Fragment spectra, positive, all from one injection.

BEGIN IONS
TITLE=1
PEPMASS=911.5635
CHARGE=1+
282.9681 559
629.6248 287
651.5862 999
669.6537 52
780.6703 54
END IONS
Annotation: Ion C47H85NaO13P+, likely [M+Na]+ of C47H85O13P; structure open. This scan alone may not settle the call. Eluted at 50.7 min.

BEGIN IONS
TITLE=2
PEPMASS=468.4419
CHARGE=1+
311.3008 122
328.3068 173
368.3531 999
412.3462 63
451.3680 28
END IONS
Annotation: Best ion formula, uncertain: C29H58NO3+. Eluted at 50.8 min.
Peak assignments: 368.3531 C23H46NO2+

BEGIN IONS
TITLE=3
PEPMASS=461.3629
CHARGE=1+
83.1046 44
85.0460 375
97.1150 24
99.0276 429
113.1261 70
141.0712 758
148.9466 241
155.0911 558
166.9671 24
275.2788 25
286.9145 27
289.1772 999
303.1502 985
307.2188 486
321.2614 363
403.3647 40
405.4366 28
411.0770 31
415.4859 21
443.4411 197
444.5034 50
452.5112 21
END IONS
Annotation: Best ion formula, uncertain: C29H49O4+. This scan alone may not settle the call. Some main peaks are unassigned, so the spectrum may be mixed. Eluted at 51.0 min.

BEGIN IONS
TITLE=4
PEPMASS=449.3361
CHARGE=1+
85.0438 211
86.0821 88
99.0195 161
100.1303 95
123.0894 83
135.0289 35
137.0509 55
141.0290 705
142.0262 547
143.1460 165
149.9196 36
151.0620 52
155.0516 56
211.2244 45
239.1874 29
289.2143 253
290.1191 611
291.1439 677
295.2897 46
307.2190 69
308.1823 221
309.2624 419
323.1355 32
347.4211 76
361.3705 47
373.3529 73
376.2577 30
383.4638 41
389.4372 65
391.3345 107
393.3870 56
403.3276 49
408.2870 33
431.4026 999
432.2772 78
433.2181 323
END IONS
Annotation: Low-mass fragments fit 141.0290 C5H5N2O3+, 99.0195 C3H3N2O2+. Formula: undetermined. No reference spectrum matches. Eluted at 51.0 min.

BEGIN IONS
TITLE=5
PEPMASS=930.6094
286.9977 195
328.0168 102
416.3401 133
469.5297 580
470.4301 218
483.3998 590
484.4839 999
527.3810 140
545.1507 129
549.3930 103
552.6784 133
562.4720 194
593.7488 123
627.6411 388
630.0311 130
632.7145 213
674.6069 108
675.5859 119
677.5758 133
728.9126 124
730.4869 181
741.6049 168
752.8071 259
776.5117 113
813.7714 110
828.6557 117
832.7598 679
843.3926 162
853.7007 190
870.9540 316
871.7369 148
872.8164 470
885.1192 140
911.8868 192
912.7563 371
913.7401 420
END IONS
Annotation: A weak lead: PI 40:5, C49H85O13P, [M+NH4]+. Some main peaks are unassigned, so the spectrum may be mixed. Eluted at 51.1 min.

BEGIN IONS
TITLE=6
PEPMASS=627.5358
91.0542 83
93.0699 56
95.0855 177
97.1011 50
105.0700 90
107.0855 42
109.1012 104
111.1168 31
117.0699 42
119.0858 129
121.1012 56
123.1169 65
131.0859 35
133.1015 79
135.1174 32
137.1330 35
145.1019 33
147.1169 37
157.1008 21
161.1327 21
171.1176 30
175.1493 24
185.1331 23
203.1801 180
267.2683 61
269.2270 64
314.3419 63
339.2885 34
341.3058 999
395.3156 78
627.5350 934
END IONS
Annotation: Best ion formula, uncertain: C41H71O4+. Eluted at 51.1 min.
Peak assignments: 91.0542 C7H7+ | 93.0699 C7H9+ | 95.0855 C7H11+ | 97.1011 C7H13+ | 105.0700 C8H9+ | 107.0855 C8H11+ | 109.1012 C8H13+ | 117.0699 C9H9+ | 119.0858 C9H11+ | 121.1012 C9H13+ | 123.1169 C9H15+ | 133.1015 C10H13+ | 203.1801 C15H23+ | 267.2683 C18H35O+ | 269.2270 C20H29+ | 341.3058 C21H41O3+ | 395.3156 C24H43O4+ | 627.5350 precursor

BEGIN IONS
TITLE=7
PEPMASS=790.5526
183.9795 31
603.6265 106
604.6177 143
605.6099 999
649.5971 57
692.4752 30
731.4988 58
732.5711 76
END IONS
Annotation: A weak lead: PS 36:2, C42H78NO10P, [M+H]+. The selected precursor is its M+2 isotope peak. Eluted at 51.2 min.

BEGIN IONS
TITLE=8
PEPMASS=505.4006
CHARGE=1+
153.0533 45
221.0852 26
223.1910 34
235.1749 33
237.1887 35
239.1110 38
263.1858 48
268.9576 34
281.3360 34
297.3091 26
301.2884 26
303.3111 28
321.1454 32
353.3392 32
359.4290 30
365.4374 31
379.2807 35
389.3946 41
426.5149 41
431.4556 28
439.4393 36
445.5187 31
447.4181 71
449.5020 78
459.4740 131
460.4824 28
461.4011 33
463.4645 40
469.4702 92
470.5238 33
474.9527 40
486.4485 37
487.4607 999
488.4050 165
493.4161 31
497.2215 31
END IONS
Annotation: Best ion formula, uncertain: C30H53N2O4+. This scan alone may not settle the call. Some main peaks are unassigned, so the spectrum may be mixed. Eluted at 51.7 min.

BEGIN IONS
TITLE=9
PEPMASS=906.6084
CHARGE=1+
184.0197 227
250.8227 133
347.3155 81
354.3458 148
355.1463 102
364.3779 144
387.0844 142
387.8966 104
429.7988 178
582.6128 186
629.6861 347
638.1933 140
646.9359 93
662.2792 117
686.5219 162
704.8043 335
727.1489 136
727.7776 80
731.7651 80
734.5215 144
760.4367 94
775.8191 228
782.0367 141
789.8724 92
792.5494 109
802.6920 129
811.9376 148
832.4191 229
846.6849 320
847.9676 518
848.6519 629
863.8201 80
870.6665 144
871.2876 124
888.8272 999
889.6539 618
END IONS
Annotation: Best ion formula, uncertain: C47H89NO13P+. Another ion of the same compound would help confirm this. Some main peaks are unassigned, so the spectrum may be mixed. Eluted at 51.7 min.

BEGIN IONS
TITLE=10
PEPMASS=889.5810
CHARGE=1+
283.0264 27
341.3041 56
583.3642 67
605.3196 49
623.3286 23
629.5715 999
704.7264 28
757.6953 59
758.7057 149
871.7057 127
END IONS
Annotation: Probably PI 38:3, C47H85O13P, as [M+H]+. Another ion of the same compound would help confirm this. Eluted at 51.8 min.
Peak assignments: 341.3041 C21H41O3+ | 583.3642 C28H56O10P+ | 629.5715 C38H77O6+

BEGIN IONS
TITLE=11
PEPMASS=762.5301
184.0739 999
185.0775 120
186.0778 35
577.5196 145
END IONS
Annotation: Ion C40H77NO10P+, likely [M+H]+ of C40H76NO10P; structure open. Likely class: Glycerophospholipids. Eluted at 52.2 min.
Peak assignments: 184.0739 C5H15NO4P+ | 577.5196 C37H69O4+

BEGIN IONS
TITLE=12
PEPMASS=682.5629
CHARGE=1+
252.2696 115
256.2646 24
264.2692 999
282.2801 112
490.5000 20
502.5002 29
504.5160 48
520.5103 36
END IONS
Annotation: A weak lead: HexCer 34:1;O2, C40H77NO8, [M+H-H2O]+. Eluted at 52.2 min.
Peak assignments: 252.2696 C17H34N+ | 264.2692 C18H34N+ | 282.2801 C18H36NO+ | 504.5160 C34H66NO+

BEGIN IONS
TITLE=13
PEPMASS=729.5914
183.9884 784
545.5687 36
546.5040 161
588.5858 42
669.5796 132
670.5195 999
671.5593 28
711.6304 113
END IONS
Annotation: Best ion formula, uncertain: C41H82N2O6P+. This scan alone may not settle the call. Eluted at 52.7 min.
Peak assignments: 670.5195 C38H73NO6P+ loss of C3H9N

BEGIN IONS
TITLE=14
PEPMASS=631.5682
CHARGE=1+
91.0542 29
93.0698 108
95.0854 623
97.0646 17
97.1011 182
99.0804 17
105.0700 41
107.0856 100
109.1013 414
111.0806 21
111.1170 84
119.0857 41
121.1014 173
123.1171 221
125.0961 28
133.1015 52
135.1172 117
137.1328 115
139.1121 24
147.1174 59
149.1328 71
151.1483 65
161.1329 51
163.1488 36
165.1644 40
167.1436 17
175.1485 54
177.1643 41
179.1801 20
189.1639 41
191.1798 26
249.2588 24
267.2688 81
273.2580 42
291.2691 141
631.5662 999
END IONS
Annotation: Best ion formula, uncertain: C41H75O4+. Eluted at 52.8 min.
Peak assignments: 91.0542 C7H7+ | 93.0698 C7H9+ | 95.0854 C7H11+ | 97.1011 C7H13+ | 105.0700 C8H9+ | 107.0856 C8H11+ | 109.1013 C8H13+ | 111.1170 C8H15+ | 119.0857 C9H11+ | 121.1014 C9H13+ | 123.1171 C9H15+ | 125.0961 C8H13O+ | 133.1015 C10H13+ | 135.1172 C10H15+ | 137.1328 C10H17+ | 147.1174 C11H15+ | 149.1328 C11H17+ | 151.1483 C11H19+ | 161.1329 C12H17+ | 163.1488 C12H19+ | 165.1644 C12H21+ | 175.1485 C13H19+ | 177.1643 C13H21+ | 189.1639 C14H21+ | 191.1798 C14H23+ | 267.2688 C18H35O+ | 273.2580 C20H33+ | 291.2691 C20H35O+ | 631.5662 precursor

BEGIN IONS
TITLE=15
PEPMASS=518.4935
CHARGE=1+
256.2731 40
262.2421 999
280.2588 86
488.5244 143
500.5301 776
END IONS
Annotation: Ion formula C34H64NO2+; adduct and structure open. This scan alone may not settle the call. Some main peaks are unassigned, so the spectrum may be mixed. Eluted at 52.9 min.

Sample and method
Organism: Homo sapiens
Instrument: LTQ Orbitrap Velos
Preparation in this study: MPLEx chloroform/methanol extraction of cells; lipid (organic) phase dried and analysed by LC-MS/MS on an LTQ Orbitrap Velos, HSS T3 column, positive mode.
Time: 48 h
Material: primary lung fibroblasts
Treatment: mock infection (no virus)
Method: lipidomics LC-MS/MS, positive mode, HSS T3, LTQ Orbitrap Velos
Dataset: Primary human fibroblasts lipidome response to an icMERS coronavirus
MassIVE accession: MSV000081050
